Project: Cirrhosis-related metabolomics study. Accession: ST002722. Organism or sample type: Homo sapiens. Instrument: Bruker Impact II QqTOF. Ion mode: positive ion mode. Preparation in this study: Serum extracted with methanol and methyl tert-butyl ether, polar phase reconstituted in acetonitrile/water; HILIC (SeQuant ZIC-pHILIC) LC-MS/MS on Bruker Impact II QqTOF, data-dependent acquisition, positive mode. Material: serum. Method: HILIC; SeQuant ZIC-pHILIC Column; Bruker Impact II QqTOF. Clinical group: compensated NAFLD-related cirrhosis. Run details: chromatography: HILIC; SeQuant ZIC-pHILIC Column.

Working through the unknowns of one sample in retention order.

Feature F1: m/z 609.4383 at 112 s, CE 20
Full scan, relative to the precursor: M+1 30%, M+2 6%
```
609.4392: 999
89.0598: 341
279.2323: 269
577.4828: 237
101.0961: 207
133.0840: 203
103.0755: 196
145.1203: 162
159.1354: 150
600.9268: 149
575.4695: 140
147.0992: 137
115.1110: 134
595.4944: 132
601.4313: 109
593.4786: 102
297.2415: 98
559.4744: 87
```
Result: Likely multiply charged ion. This ion alone may not settle the call. (p = 0.90)

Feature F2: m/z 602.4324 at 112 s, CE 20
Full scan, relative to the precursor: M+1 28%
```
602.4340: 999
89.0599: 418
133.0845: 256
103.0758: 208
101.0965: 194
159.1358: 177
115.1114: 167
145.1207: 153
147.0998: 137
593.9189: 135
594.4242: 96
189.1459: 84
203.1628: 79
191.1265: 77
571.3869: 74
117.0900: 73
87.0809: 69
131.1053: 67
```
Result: Likely multiply charged ion. This ion alone may not settle the call. (p = 0.90)

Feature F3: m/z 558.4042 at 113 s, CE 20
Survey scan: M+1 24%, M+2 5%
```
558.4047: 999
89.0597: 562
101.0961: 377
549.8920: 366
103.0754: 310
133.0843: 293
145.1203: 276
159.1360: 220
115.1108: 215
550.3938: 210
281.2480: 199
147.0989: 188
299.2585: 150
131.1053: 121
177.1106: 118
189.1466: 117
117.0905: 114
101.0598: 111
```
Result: Likely multiply charged ion. This ion alone may not settle the call. (p = 0.90)

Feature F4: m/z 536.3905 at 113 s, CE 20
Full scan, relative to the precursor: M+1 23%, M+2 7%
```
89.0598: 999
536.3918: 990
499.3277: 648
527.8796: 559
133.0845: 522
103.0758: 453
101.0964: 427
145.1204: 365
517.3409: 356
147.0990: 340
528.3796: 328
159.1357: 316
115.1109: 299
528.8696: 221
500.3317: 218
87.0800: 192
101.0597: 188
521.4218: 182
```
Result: Likely multiply charged ion. This ion alone may not settle the call. (p = 0.90)

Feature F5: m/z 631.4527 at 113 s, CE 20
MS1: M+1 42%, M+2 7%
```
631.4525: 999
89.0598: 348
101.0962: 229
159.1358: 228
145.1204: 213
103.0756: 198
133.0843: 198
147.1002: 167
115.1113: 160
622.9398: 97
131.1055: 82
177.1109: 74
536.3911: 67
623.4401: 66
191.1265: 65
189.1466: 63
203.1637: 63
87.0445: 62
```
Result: Likely multiply charged ion. This ion alone may not settle the call. (p = 0.90)

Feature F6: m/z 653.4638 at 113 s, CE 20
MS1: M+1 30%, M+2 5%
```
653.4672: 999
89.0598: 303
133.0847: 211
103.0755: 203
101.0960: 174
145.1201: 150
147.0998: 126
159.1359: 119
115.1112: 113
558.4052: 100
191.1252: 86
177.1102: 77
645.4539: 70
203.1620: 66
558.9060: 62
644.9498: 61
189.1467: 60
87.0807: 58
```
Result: Likely multiply charged ion. This ion alone may not settle the call. (p = 0.90)

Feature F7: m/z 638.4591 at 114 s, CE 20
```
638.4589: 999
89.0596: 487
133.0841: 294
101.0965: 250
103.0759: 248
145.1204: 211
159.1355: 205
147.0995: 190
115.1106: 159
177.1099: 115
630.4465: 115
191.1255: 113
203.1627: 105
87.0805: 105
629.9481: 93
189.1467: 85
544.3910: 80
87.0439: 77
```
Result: Likely multiply charged ion. This ion alone may not settle the call. (p = 0.90)

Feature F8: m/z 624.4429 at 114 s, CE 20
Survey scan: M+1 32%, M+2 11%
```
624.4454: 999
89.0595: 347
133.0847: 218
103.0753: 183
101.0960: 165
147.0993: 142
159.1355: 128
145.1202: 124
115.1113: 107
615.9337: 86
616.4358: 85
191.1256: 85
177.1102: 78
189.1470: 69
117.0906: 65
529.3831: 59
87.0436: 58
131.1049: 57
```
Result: Likely multiply charged ion. This ion alone may not settle the call. (p = 0.90)
